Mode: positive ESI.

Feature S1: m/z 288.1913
55.0548=3, 60.0449=2, 70.0655=6 <C4H8N+>, 72.0811=75 <C4H10N+>, 73.0844=3, 84.0445=3, 84.0809=10 <C5H10N+>, 86.0966=100 <C5H12N+>, 87.0442=2, 87.0998=6
98.0600=2, 102.0550=2, 116.0707=7 <C5H10NO2+>, 117.0744=2, 120.0808=2, 129.1022=7 <C6H13N2O+>, 130.0864=4 <C6H12NO2+>, 143.1177=2, 144.1021=9 <C7H14NO2+>, 147.1131=2
158.0925=7 <C6H12N3O2+>, 175.1072=5 <C7H15N2O3+>, 185.1650=71 <C10H21N2O+>, 186.1685=8, 189.1234=15 <C8H17N2O3+>, 202.0873=2, 213.1599=22 <C11H21N2O2+>, 214.1633=3
Interpretation: [M+H]+ of C13H25N3O4; a weak lead is Ile-Val-Gly, CCC(C)C(N)C(=O)NC(C(=O)NCC(=O)O)C(C)C or something close to it. Likely class: Polypeptides. Retention 0.7 min.
Structure candidates for C13H25N3O4 [M+H]+, most likely first: 0.43 Ile-Val-Gly, CCC(C)C(N)C(=O)NC(C(=O)NCC(=O)O)C(C)C | 0.04 Val-Ile-Gly, CCC(C)C(NC(=O)C(N)C(C)C)C(=O)NCC(=O)O | 0.53 not listed

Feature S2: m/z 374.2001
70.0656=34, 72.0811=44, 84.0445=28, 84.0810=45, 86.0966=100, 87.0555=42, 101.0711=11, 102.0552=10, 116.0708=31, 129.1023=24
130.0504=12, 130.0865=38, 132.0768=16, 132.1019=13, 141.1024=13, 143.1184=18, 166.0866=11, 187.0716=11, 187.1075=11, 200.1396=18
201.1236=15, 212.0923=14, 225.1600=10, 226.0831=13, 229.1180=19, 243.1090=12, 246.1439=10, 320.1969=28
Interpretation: Low-mass fragments fit 143.1184 C7H15N2O+, 130.0865 C6H12NO2+, 130.0504 C5H8NO3+, 116.0708 C5H10NO2+, 102.0552 C4H8NO2+, 101.0711 C4H9N2O+, 87.0555 C3H7N2O+, 86.0966 C5H12N+, 84.0810 C5H10N+, 84.0445 C4H6NO+, 72.0811 C4H10N+, 70.0656 C4H8N+. No confident formula. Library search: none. Retention 0.7 min.

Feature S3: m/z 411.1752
70.0655=50 <C4H8N+>, 72.0811=25 <C4H10N+>, 74.0603=17 <C3H8NO+>, 84.0446=17 <C4H6NO+>, 84.0809=47 <C5H10N+>, 86.0967=27 <C5H12N+>, 102.0550=15 <C4H8NO2+>, 114.0550=10 <C5H8NO2+>, 116.0706=38 <C5H10NO2+>, 120.0809=100 <C8H10N+>
121.0844=13, 129.1025=22 <C6H13N2O+>, 130.0865=15 <C6H12NO2+>, 136.0759=29 <C8H10NO+>, 140.0692=12, 182.0793=27, 214.0867=16 <C13H12NO2+>, 245.0767=10 <C9H13N2O6+>, 249.1236=29 <C13H17N2O3+>, 250.1069=41 <C13H16NO4+>
251.1040=16 <C12H15N2O4+>, 251.1372=10, 253.1526=32, 277.1184=15 <C14H17N2O4+>, 357.1454=42 <C19H21N2O5+>, 375.1560=28 <C19H23N2O6+>, 393.1662=11 <C19H25N2O7+>, 411.1757=21 <C19H27N2O8+ (precursor)>
Interpretation: Best ion formula, uncertain: C19H27N2O8+. A better scan would help confirm this. Retention 0.7 min.
Structure candidates for C19H26N2O8 [M+H]+, most likely first: 0.11 O=C(O)C1CCCN1C(=O)C(Cc1ccc(O)cc1)NCC1(O)OCC(O)C1O (in silico) | 0.89 not listed

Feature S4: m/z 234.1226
56.0500=9 <C3H6N+>, 58.0658=3, 69.0703=4, 70.0655=6 <C4H8N+>, 72.0811=9 <C4H10N+>, 74.0604=97 <C3H8NO+>, 75.0637=4, 84.0446=4 <C4H6NO+>, 84.0809=10 <C5H10N+>, 86.0966=100 <C5H12N+>
87.0999=22, 88.1031=4, 110.0715=4, 120.0657=6, 120.0806=4, 132.1020=25, 133.0317=4, 133.0648=14 <C9H9O+>, 140.1072=6 <C8H14NO+>, 145.0650=12 <C10H9O+>
161.0599=10 <C10H9O2+>, 187.1442=16, 188.0918=6, 188.1096=7, 189.0546=10, 215.1391=6, 217.0970=17 <C12H13N2O2+>, 234.1212=19 <C12H16N3O2+ (precursor)>
Interpretation: Composition C12H16N3O2+; not identified further. A better scan would help confirm this. Retention 0.8 min.

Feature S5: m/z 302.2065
55.0548=2, 69.0703=2, 70.0655=9 <C4H8N+>, 72.0811=48 <C4H10N+>, 84.0446=3, 84.0810=9 <C5H10N+>, 86.0603=4, 86.0966=100 <C5H12N+>, 87.0555=3, 87.0999=5
102.0914=9 <C5H12NO+>, 116.0706=16 <C5H10NO2+>, 123.1168=2, 127.0501=3, 129.1023=4 <C6H13N2O+>, 132.0656=20 <C5H10NO3+>, 132.1021=3, 143.1180=9 <C7H15N2O+>, 159.1130=9 <C7H15N2O2+>, 172.0719=3
184.0971=3, 185.1650=63 <C10H21N2O+>, 186.1687=7, 189.1236=5 <C8H17N2O3+>, 203.1392=7 <C9H19N2O3+>, 213.1599=18 <C11H21N2O2+>, 214.1628=3, 223.1082=3
Interpretation: Likely formula C14H27N3O4 ([M+H]+, ion C14H28N3O4+). Retention 0.8 min.

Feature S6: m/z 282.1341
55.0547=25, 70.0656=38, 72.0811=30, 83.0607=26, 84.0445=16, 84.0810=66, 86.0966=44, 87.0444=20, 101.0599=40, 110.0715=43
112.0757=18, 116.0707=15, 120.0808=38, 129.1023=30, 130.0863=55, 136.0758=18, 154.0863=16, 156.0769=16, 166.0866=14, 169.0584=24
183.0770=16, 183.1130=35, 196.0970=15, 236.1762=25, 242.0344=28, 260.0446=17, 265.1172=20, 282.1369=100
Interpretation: Mass differences fit C6H10O4 to 136.0758, C6H10O5 to 120.0808. Low-mass fragments fit 120.0808 C8H10N+, 116.0707 C5H10NO2+, 101.0599 C5H9O2+, 87.0444 C4H7O2+, 86.0966 C5H12N+, 84.0810 C5H10N+, 84.0445 C4H6NO+, 83.0607 C4H7N2+, 72.0811 C4H10N+, 70.0656 C4H8N+, 55.0547 C4H7+. Ranked ion formulas (unconfirmed): C14H20NO5+ 0.16. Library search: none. Retention 0.8 min.

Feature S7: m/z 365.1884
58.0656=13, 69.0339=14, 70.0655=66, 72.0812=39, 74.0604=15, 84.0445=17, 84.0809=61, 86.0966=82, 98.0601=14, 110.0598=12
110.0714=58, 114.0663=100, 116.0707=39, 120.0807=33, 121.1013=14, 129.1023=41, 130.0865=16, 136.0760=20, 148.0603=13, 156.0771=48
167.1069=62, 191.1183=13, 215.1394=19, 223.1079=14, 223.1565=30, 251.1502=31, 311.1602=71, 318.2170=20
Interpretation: Low-mass fragments fit 136.0760 C8H10NO+, 130.0865 C6H12NO2+, 120.0807 C8H10N+, 116.0707 C5H10NO2+, 86.0966 C5H12N+, 84.0809 C5H10N+, 84.0445 C4H6NO+, 74.0604 C3H8NO+, 72.0812 C4H10N+, 70.0655 C4H8N+, 69.0339 C4H5O+, 58.0656 C3H8N+. No confident formula. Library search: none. Retention 0.8 min.

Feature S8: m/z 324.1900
55.0547=7 <C4H7+>, 60.0562=16, 70.0655=31 <C4H8N+>, 72.0811=30 <C4H10N+>, 74.0603=9 <C3H8NO+>, 84.0446=9 <C4H6NO+>, 84.0810=42 <C5H10N+>, 86.0966=34 <C5H12N+>, 101.0598=9 <C5H9O2+>, 102.0548=13 <C4H8NO2+>
102.0914=56 <C5H12NO+>, 110.0713=8 <C5H8N3+>, 112.0368=18 <C3H7NNaO2+>, 116.0707=11 <C5H10NO2+>, 120.0807=33 <C8H10N+>, 127.0868=8 <C6H11N2O+>, 129.1024=19 <C6H13N2O+>, 130.0860=9 <C6H12NO2+>, 156.0770=7 <C6H10N3O2+>, 159.0768=8 <C6H11N2O3+>
164.0685=8 <C7H11NNaO2+>, 166.0617=19 <C7H8N3O2+>, 180.0769=17, 206.0847=21, 212.0641=9 <C6H11N3NaO4+>, 253.1520=17 <C11H22N2NaO3+>, 307.1288=8, 324.1896=100 <C14H27N3NaO4+ (precursor)>
Interpretation: Likely formula C14H27N3O4 ([M+Na]+, ion C14H27N3NaO4+). Retention 0.8 min.

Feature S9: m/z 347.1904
60.0449=24 <C2H6NO+>, 70.0656=26 <C4H8N+>, 72.0811=31 <C4H10N+>, 74.0604=62 <C3H8NO+>, 84.0446=24 <C4H6NO+>, 84.0810=44 <C5H10N+>, 86.0966=100 <C5H12N+>, 116.0708=28 <C5H10NO2+>, 126.0549=13 <C6H8NO2+>, 129.0660=15 <C5H9N2O2+>
129.1022=18 <C6H13N2O+>, 130.0863=16 <C6H12NO2+>, 132.1021=37 <C6H14NO2+>, 171.0770=18 <C7H11N2O3+>, 173.1288=24 <C8H17N2O2+>, 185.1652=25 <C10H21N2O+>, 186.1126=61 <C9H16NO3+>, 189.0873=20 <C7H13N2O4+>, 198.0881=12 <C8H12N3O3+>, 201.1233=31 <C9H17N2O3+>
213.1599=15 <C11H21N2O2+>, 215.1394=13 <C10H19N2O3+>, 216.0986=34 <C8H14N3O4+>, 217.0822=27 <C8H13N2O5+>, 219.1343=19 <C9H19N2O4+>, 293.1494=26, 311.1605=15, 329.1718=19
Interpretation: Likely formula C14H26N4O6 ([M+H]+, ion C14H27N4O6+). Retention 0.9 min.

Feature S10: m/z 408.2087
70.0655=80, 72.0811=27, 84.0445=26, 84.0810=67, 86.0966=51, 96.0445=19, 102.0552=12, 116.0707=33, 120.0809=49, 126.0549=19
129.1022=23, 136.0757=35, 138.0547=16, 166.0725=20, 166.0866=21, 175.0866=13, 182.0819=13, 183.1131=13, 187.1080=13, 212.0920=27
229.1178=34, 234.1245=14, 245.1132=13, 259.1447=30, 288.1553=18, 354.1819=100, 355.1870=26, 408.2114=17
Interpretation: Low-mass fragments fit 120.0809 C8H10N+, 116.0707 C5H10NO2+, 102.0552 C4H8NO2+, 86.0966 C5H12N+, 84.0810 C5H10N+, 84.0445 C4H6NO+, 72.0811 C4H10N+, 70.0655 C4H8N+. No confident formula. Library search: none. Retention 0.9 min.

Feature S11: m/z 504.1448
70.0654=12 <C4H8N+>, 72.0812=31 <C4H10N+>, 84.0445=4, 84.0810=12 <C5H10N+>, 86.0966=35 <C5H12N+>, 102.0552=7 <C4H8NO2+>, 116.0709=19 <C5H10NO2+>, 129.1025=18 <C6H13N2O+>, 130.0494=4, 143.1183=7 <C7H15N2O+>
146.0599=20 <C9H8NO+>, 156.0515=29, 157.0972=9 <C7H13N2O2+>, 174.0553=100 <C10H8NO2+>, 175.0585=9, 185.1655=3, 187.0712=4, 192.0518=11 <C7H6N5O2+>, 201.1229=7, 202.0483=5
229.1545=9, 231.1707=10, 311.0876=12, 321.1086=26, 329.0992=18, 349.1028=14, 357.0959=4, 375.1056=45 <C15H15N6O6+>
Interpretation: Best ion formula, uncertain: C20H22N7O9+. Likely class: Carboxylic acids and derivatives. Retention 0.9 min.

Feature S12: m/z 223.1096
55.0548=1, 58.0656=2, 72.0811=1, 84.0809=1, 93.0700=2, 101.0599=1, 108.0444=1, 119.0492=1, 120.0809=100 <C8H10N+>, 121.0653=1
121.0842=9, 122.0965=3, 131.0493=2, 146.0635=28, 147.0671=2, 149.0598=3, 165.0547=2, 166.0864=61 <C9H12NO2+>, 167.0899=7, 177.1024=21 <C10H13N2O+>
178.1056=2, 223.1104=3 <C11H15N2O3+ (precursor)>
Interpretation: [M+H]+ of C11H14N2O3; a weak lead is Glycyl-phenylalanine, NCC(=O)NC(Cc1ccccc1)C(=O)O or something close to it. Retention 0.9 min.
Structure candidates for C11H14N2O3 [M+H]+, most likely first: 0.11 Glycyl-phenylalanine, NCC(=O)NC(Cc1ccccc1)C(=O)O | 0.89 not listed

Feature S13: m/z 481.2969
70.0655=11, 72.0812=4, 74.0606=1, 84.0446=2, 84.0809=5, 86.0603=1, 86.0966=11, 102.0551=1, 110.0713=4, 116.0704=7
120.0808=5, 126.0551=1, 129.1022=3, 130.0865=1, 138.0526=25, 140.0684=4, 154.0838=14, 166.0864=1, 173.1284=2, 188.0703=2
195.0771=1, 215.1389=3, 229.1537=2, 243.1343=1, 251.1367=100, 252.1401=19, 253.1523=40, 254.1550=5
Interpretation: Low-mass fragments fit 116.0704 C5H10NO2+, 86.0966 C5H12N+, 84.0809 C5H10N+, 70.0655 C4H8N+. No confident formula. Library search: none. Retention 0.9 min.

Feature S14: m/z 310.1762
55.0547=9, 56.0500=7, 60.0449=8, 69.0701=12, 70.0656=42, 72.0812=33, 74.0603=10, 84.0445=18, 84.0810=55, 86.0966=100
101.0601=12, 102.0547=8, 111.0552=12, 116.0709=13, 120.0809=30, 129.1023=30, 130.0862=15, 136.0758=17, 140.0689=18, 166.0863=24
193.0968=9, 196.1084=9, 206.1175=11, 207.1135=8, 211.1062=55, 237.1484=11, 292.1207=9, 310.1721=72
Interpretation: Low-mass fragments fit 120.0809 C8H10N+, 116.0709 C5H10NO2+, 111.0552 C5H7N2O+, 102.0547 C4H8NO2+, 101.0601 C5H9O2+, 86.0966 C5H12N+, 84.0810 C5H10N+, 84.0445 C4H6NO+, 74.0603 C3H8NO+, 72.0812 C4H10N+, 70.0656 C4H8N+, 69.0701 C5H9+, 60.0449 C2H6NO+, 56.0500 C3H6N+, 55.0547 C4H7+. No confident formula. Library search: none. Retention 1.0 min.

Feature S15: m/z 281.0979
55.0548=10 <C4H7+>, 70.0655=8 <C4H8N+>, 72.0812=7 <C4H10N+>, 74.0604=3, 83.0493=5 <C5H7O+>, 84.0446=3, 84.0810=17 <C5H10N+>, 86.0967=12, 87.0555=3, 88.0397=4 <C3H6NO2+>
101.0598=12 <C5H9O2+>, 116.0707=3, 120.0660=10 <C4H10NO3+ (piece *NC(C(=O)O)C(C)O)>, 120.0809=31, 129.1024=9, 135.0914=4 <C8H11N2+>, 136.0619=100 <C5H6N5+ protonated adenine>, 137.0661=4, 162.0413=65 <C6H4N5O+ (piece *C(=O)Nc1ncnc2nc[nH]c12)>, 163.0460=5
165.1026=5, 166.0865=14, 169.0587=3, 175.0867=3, 177.1024=8, 180.1020=30, 182.0813=3, 281.0988=17 <C10H13N6O4+ (precursor)>
Interpretation: Likely 3-hydroxy-2-(7H-purin-6-ylcarbamoylamino)butanoic acid, CC(O)C(NC(=O)Nc1ncnc2nc[nH]c12)C(=O)O (C10H12N6O4, [M+H]+). Retention 1.0 min.
Structure candidates for C10H12N6O4 [M+H]+, most likely first: 0.72 3-hydroxy-2-(7H-purin-6-ylcarbamoylamino)butanoic acid, CC(O)C(NC(=O)Nc1ncnc2nc[nH]c12)C(=O)O | 0.28 not listed

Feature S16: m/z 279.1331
55.0548=29 <C4H7+>, 70.0655=23 <C4H8N+>, 72.0812=19 <C4H10N+>, 74.0604=8 <C3H8NO+>, 83.0493=11 <C5H7O+>, 84.0446=6 <C4H6NO+>, 84.0810=28 <C5H10N+>, 86.0966=35 <C5H12N+>, 87.0554=10 <C3H7N2O+>, 101.0599=44 <C5H9O2+>
115.0504=12 <C4H7N2O2+>, 116.0706=8 <C5H10NO2+>, 120.0809=89 <C8H10N+>, 129.1024=16 <C6H13N2O+>, 130.0863=8 <C6H12NO2+>, 149.0236=7 <C8H5O3+>, 161.0713=9 <C9H9N2O+>, 162.0912=6 <C10H12NO+>, 166.0864=50 <C9H12NO2+>, 177.1026=13 <C10H13N2O+>
179.0817=26 <C9H11N2O2+>, 180.1020=97 <C10H14NO2+>, 208.9893=5, 215.1397=9, 223.1086=9 <C11H15N2O3+>, 235.1075=5 <C12H15N2O3+>, 251.1755=5, 279.1340=100 <C14H19N2O4+ (precursor)>
Interpretation: Best ion formula, uncertain: C14H19N2O4+. Likely class: Carboxylic acids and derivatives. A better scan would help confirm this. Retention 1.0 min.

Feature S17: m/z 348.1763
56.0500=11 <C3H6N+>, 70.0655=31 <C4H8N+>, 72.0811=39 <C4H10N+>, 74.0604=71 <C3H8NO+>, 83.0493=15 <C5H7O+>, 84.0446=30 <C4H6NO+>, 84.0810=44 <C5H10N+>, 86.0966=86 <C5H12N+>, 88.0394=15 <C3H6NO2+>, 101.0712=18 <C4H9N2O+>
102.0550=12 <C4H8NO2+>, 110.0711=13 <C5H8N3+>, 111.0441=14 <C6H7O2+>, 116.0708=28 <C5H10NO2+>, 123.0441=20 <C7H7O2+>, 126.0549=12 <C6H8NO2+>, 129.0658=39 <C5H9N2O2+>, 129.1021=14 <C6H13N2O+>, 132.1020=49 <C6H14NO2+>, 138.0549=23 <C7H8NO2+>
145.0973=23 <C6H13N2O2+>, 171.0766=72 <C7H11N2O3+>, 189.0871=56 <C7H13N2O4+>, 201.1232=22 <C9H17N2O3+>, 217.0822=100 <C8H13N2O5+>, 218.0860=12, 247.1301=23 <C10H19N2O5+>, 286.1389=12 <C12H20N3O5+>
Interpretation: [M+H]+ of C14H25N3O7; a weak lead is Thr-Asp-Ile, CCC(C)C(NC(=O)C(CC(=O)O)NC(=O)C(N)C(C)O)C(=O)O or something close to it. Likely class: Polypeptides. Retention 1.0 min.
Structure candidates for C14H25N3O7 [M+H]+, most likely first: 0.29 Thr-Asp-Ile, CCC(C)C(NC(=O)C(CC(=O)O)NC(=O)C(N)C(C)O)C(=O)O | 0.10 Thr-Asp-Leu, CC(C)CC(NC(=O)C(CC(=O)O)NC(=O)C(N)C(C)O)C(=O)O | 0.61 not listed

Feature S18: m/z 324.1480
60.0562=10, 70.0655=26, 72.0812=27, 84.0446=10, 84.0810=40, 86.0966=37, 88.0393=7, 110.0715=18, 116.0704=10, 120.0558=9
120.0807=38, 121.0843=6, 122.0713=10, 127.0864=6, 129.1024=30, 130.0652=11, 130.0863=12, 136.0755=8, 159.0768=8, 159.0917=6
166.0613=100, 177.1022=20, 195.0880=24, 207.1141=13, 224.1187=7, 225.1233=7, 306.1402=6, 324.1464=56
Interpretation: Low-mass fragments fit 159.0917 C10H11N2+, 130.0652 C9H8N+, 120.0807 C8H10N+, 116.0704 C5H10NO2+, 88.0393 C3H6NO2+, 86.0966 C5H12N+, 84.0810 C5H10N+, 84.0446 C4H6NO+, 72.0812 C4H10N+, 70.0655 C4H8N+. No confident formula. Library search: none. Retention 1.1 min.

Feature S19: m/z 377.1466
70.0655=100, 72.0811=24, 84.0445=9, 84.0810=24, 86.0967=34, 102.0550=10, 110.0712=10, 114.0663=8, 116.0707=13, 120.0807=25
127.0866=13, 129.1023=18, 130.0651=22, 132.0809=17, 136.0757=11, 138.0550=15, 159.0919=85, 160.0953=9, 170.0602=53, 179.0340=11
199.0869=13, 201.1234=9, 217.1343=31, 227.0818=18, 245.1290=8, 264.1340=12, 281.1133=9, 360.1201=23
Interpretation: Mass differences fit NH3 to 360.1201. Low-mass fragments fit 159.0919 C10H11N2+, 132.0809 C9H10N+, 130.0651 C9H8N+, 120.0807 C8H10N+, 116.0707 C5H10NO2+, 102.0550 C4H8NO2+, 86.0967 C5H12N+, 84.0810 C5H10N+, 84.0445 C4H6NO+, 72.0811 C4H10N+, 70.0655 C4H8N+. Ranked ion formulas (unconfirmed): C17H21N4O6+ 0.30; C18H17N8O2+ 0.09. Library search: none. Retention 1.1 min.

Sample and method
Sample origin: Mus musculus
Mass spectrometer: Q Exactive
Study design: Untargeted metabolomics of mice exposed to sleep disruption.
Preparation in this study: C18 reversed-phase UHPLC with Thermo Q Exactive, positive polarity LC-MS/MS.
This injection: method: C18 reversed-phase UHPLC, positive mode, Q Exactive; treatment: sleep disruption (group not specified); strain: C57BL/6N
Dataset: ONR MouseStudy
MassIVE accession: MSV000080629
